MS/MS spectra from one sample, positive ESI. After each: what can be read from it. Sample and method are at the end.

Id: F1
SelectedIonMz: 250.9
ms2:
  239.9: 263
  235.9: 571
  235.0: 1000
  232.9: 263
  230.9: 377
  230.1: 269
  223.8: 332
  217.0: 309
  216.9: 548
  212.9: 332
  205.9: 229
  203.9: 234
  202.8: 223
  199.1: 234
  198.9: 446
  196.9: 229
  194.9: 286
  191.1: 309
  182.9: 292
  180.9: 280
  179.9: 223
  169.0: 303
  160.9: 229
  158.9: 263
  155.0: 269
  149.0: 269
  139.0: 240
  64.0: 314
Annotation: Reads as inorganic or metal-containing ion. Estimated probability 0.65. Observed at 1344 s.

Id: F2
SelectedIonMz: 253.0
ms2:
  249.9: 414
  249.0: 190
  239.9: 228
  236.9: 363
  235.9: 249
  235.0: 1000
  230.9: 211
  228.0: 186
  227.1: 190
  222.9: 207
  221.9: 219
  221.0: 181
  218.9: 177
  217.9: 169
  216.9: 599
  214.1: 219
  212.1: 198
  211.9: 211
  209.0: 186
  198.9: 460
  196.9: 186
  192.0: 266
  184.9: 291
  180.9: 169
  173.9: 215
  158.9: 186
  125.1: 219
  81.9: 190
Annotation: Reads as inorganic or metal-containing ion. Estimated probability 0.65. Observed at 1354 s.

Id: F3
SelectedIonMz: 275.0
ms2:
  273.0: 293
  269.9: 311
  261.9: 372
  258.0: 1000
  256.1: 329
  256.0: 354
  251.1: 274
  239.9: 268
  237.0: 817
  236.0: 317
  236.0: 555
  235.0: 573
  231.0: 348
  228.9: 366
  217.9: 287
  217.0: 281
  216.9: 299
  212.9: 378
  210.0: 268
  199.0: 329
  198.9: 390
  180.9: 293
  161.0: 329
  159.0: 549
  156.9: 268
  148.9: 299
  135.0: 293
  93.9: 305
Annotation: Reads as inorganic or metal-containing ion. Estimated probability 0.65. Observed at 1361 s.

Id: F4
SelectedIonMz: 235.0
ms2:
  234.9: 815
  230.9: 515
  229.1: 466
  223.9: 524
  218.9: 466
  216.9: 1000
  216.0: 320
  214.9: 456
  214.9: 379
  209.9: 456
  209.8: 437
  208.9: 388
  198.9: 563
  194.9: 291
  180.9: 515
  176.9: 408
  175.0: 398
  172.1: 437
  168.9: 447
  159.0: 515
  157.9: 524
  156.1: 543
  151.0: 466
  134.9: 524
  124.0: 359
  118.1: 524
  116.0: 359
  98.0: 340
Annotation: Reads as inorganic or metal-containing ion. Estimated probability 0.65. Observed at 1362 s.

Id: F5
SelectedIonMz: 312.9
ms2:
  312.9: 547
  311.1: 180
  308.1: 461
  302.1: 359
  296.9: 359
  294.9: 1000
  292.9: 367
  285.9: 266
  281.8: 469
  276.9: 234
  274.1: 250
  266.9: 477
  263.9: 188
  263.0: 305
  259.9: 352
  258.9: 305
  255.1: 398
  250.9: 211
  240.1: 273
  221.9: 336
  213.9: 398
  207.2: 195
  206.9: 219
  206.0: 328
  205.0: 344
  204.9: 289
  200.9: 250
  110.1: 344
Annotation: Reads as inorganic or metal-containing ion. Estimated probability 0.65. Observed at 1375 s.

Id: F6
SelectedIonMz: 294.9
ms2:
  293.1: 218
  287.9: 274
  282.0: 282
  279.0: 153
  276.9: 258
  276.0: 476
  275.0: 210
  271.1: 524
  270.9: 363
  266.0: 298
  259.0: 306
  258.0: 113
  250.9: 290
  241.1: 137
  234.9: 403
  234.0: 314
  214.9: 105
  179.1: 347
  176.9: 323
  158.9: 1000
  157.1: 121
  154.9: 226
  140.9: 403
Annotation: Reads as inorganic or metal-containing ion. Estimated probability 0.65. Observed at 1375 s.

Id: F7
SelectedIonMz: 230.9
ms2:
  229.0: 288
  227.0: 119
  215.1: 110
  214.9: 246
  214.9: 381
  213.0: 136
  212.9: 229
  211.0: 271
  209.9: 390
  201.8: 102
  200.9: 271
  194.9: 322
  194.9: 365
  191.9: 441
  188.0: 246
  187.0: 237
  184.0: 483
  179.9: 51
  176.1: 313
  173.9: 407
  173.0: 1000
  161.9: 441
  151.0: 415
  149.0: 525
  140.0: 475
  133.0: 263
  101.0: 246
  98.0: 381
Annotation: Reads as inorganic or metal-containing ion. Estimated probability 0.65. Observed at 1386 s.

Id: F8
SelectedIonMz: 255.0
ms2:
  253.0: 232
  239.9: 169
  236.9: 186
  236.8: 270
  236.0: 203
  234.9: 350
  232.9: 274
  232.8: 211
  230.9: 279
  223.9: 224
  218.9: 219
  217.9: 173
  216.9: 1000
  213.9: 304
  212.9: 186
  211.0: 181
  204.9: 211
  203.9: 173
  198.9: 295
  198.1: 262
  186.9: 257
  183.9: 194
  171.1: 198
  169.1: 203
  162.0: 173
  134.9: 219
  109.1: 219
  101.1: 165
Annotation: Reads as inorganic or metal-containing ion. Estimated probability 0.65. Observed at 1395 s.

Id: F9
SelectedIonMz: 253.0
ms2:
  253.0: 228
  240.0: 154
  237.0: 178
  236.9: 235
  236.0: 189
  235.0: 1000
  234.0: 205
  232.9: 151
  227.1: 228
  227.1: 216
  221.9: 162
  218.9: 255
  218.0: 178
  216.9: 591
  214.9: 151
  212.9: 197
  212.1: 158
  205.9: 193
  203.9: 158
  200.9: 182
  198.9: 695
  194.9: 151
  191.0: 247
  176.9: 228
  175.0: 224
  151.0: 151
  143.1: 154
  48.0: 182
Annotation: Reads as inorganic or metal-containing ion. Estimated probability 0.65. Observed at 1403 s.

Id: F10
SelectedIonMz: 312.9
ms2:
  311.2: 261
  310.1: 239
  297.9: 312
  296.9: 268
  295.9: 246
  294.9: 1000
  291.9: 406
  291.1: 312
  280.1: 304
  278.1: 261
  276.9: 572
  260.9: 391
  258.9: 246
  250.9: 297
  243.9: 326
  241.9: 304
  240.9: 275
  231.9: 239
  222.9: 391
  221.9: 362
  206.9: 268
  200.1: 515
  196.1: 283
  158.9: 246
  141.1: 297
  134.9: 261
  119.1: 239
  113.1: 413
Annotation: Reads as inorganic or metal-containing ion. Estimated probability 0.65. Observed at 1403 s.

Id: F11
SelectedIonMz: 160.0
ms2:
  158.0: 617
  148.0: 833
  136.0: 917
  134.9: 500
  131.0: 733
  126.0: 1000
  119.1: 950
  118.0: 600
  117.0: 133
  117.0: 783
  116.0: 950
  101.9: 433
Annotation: Reads as inorganic or metal-containing ion. Estimated probability 0.65. Observed at 1404 s.

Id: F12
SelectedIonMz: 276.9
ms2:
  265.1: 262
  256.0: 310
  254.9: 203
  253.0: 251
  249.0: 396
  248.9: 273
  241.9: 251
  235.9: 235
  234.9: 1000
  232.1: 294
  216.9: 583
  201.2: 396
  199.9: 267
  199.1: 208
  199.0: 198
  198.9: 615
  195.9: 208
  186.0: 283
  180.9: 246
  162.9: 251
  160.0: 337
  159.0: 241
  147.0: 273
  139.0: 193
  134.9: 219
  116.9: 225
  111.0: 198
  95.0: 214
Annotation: Reads as inorganic or metal-containing ion. Estimated probability 0.65. Observed at 1405 s.

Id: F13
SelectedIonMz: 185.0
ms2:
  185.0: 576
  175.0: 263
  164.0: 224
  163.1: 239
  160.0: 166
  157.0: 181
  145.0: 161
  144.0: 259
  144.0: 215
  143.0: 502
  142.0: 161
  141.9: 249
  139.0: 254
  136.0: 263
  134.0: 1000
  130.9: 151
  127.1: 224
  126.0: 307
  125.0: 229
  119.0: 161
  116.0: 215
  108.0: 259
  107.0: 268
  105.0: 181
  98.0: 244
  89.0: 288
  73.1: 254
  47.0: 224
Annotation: Reads as inorganic or metal-containing ion. Estimated probability 0.65. Observed at 1407 s.

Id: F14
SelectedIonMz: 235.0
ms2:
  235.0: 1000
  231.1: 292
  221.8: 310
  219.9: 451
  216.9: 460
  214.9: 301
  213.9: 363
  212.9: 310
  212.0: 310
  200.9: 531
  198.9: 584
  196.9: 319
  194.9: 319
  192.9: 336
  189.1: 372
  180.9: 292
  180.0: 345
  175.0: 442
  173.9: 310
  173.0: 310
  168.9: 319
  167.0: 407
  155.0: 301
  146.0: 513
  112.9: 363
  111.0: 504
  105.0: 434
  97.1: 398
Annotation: Reads as inorganic or metal-containing ion. Estimated probability 0.65. Observed at 1426 s.

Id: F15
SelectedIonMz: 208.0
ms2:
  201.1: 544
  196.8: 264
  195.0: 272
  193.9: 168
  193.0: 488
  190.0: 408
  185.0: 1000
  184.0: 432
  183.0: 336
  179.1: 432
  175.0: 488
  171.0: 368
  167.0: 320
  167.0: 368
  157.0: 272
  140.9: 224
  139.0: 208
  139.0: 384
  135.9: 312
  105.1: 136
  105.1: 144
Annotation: Reads as inorganic or metal-containing ion. Estimated probability 0.65. Observed at 1428 s.

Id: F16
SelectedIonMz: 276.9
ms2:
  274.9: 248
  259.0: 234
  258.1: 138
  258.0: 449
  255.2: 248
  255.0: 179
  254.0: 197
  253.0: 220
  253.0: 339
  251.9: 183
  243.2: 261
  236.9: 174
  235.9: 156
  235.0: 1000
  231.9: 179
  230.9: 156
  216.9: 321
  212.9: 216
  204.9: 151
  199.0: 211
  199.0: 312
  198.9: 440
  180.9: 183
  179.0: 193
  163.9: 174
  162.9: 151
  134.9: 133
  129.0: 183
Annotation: Reads as inorganic or metal-containing ion. Estimated probability 0.65. Observed at 1430 s.

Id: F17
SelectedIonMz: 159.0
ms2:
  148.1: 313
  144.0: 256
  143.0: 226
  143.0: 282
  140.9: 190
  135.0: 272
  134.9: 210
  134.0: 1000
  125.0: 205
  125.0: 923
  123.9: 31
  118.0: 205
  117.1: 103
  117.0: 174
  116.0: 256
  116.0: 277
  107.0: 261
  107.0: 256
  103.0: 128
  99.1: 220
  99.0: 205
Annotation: Reads as inorganic or metal-containing ion. Estimated probability 0.65. Observed at 1455 s.

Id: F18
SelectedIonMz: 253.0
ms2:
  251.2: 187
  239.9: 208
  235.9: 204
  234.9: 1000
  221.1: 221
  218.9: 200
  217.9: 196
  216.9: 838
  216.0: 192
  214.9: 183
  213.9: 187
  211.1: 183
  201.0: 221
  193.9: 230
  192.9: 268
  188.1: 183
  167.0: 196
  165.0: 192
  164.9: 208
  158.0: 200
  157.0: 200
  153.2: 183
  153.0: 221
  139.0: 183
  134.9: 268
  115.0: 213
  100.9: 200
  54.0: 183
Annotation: Reads as inorganic or metal-containing ion. Estimated probability 0.65. Observed at 1460 s.

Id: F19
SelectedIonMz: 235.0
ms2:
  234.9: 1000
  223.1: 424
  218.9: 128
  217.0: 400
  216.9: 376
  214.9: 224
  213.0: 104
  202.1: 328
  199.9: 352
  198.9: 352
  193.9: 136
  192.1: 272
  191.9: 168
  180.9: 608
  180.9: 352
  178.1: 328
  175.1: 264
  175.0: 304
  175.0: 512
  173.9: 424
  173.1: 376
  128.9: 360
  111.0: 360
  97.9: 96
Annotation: Reads as inorganic or metal-containing ion. Estimated probability 0.65. Observed at 1462 s.

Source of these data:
Organism: Mus musculus
MS platform: maXis
Study design: Mass spectrometry of mouse samples from a maternal immune stimulation model of autism. Samples cover feces, intestine, cecum, brain and serum, plus plant feed and control runs.
Material: brain
Dataset: Autism MIA mouse model 20140808
Keywords: proteomics
